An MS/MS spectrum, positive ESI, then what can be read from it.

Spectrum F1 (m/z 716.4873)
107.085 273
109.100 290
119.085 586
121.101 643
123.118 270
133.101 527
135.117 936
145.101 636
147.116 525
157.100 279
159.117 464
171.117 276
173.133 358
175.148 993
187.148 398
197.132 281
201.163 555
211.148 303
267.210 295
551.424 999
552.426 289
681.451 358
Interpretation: Losses from the precursor: H2O + NH3 to 681.451. Low-mass fragments fit 159.117 C12H15+, 145.101 C11H13+, 119.085 C9H11+, 109.100 C8H13+, 107.085 C8H11+. No formula scored well. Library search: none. Observed at 787 s.

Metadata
Source given for the study: eudicotyledons
Mass spectrometer: Maxis II q-TOF
Preparation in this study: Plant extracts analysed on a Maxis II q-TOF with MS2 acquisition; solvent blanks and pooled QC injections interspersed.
Data set: Various plant parts
Accession: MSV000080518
